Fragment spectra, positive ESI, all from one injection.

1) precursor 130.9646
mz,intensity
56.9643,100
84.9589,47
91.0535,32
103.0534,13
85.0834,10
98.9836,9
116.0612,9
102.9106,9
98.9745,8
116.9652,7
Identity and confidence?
Likely calcium adduct ion: CaC2H3O4+. A better scan would help confirm this. RT = 407 s

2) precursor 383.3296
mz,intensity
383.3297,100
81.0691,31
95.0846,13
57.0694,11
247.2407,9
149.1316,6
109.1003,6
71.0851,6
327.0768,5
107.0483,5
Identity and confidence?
[M+H]+ of C27H42O; a weak lead is 3,5-cholestadien-7-one, CC(C)CCCC(C)C1CCC2C3C(=O)C=C4C=CCCC4(C)C3CCC12C or something close to it. Likely class: Steroids and steroid derivatives. RT = 408 s.
Ranked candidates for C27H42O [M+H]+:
3,5-cholestadien-7-one, CC(C)CCCC(C)C1CCC2C3C(=O)C=C4C=CCCC4(C)C3CCC12C: 0.41
CC(C)CCCC(C)C1CCC2C3=CC=C4CC(=O)CCC4(C)C3CCC21C: 0.20
CC(C)CCCC(C)C1CCC2C3=CC(=O)C4CC=CCC4(C)C3CCC21C: 0.06
other: 0.33
Peak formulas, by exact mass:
57.0694 C4H9+
71.0851 C5H11+
81.0691 C6H9+
95.0846 C7H11+
107.0483 C7H7O+
109.1003 C8H13+
149.1316 C11H17+
247.2407 C18H31+
383.3297 precursor

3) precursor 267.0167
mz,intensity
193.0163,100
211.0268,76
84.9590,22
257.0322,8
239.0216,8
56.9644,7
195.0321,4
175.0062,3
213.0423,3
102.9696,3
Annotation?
Likely metal adduct ion. RT = 410 s

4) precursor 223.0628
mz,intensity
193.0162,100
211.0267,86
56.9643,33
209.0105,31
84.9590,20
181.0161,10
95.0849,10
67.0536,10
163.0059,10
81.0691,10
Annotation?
Losses from the precursor: C3H6 to 181.0161. By mass alone: 95.0849 C7H11+, 81.0691 C6H9+, 67.0536 C5H7+. Formula: undetermined. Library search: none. RT = 410 s

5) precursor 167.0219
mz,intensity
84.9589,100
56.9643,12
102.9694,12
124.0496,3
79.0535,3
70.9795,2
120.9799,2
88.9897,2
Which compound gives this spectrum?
Likely inorganic or metal-containing ion. RT = 410 s

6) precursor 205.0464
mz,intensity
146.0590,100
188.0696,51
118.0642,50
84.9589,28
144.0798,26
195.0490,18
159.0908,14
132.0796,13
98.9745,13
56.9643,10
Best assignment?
Formula: undetermined. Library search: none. RT = 411 s

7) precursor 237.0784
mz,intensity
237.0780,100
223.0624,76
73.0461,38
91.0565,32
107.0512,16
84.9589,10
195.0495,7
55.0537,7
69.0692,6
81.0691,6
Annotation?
Likely siloxane background ion. RT = 411 s

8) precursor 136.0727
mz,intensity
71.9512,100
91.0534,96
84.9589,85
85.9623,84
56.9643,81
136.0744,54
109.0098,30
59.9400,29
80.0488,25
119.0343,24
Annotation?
The ion is C6H11NNaO+. Another ion of the same compound would help confirm this. Much of the strong signal is not assigned to this ion. RT = 411 s

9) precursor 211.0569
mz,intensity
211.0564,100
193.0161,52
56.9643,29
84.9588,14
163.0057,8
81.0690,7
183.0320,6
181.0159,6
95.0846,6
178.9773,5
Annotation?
Ion C8H12NaO5+, likely [M+Na]+ of C8H12O5; structure open. RT = 411 s

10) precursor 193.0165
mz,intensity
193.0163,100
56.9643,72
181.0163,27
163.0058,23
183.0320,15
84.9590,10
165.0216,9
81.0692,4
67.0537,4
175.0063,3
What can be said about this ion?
Likely calcium adduct ion: CaC8H9O3+. RT = 411 s

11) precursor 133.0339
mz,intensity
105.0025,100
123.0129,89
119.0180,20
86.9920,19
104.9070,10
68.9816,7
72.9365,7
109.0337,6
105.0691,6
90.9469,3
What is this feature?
Likely magnesium adduct ion: MgC3H9O4+. RT = 411 s

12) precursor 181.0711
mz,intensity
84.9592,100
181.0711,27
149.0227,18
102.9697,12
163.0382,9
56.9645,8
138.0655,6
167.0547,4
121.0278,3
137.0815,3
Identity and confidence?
The ion is C7H9N4O2+. A better scan would help confirm this. Much of the strong signal is not assigned to this ion. RT = 412 s

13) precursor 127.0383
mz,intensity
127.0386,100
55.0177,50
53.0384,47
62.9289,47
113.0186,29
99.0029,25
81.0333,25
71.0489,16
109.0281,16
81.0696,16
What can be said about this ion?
Tentative composition C6H7O3+. RT = 413 s.
Peak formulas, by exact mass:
53.0384 C4H5+
55.0177 C3H3O+
71.0489 C4H7O+
81.0333 C5H5O+
109.0281 C6H5O2+
127.0386 precursor

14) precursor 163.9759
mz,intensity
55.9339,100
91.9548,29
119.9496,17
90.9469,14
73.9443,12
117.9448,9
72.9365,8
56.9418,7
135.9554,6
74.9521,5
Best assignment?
Likely inorganic or metal-containing ion. RT = 413 s

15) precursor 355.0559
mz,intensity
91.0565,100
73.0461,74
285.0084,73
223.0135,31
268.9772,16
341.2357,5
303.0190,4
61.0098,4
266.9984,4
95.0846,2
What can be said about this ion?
Likely siloxane background ion. RT = 413 s

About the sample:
Sample origin: Homo sapiens
Acquired on: Orbitrap Fusion Lumos
Run details: material: plasma (NIST SRM 1950); extract: cold ethanol protein precipitation; method: C18 HSS T3, positive mode
Study: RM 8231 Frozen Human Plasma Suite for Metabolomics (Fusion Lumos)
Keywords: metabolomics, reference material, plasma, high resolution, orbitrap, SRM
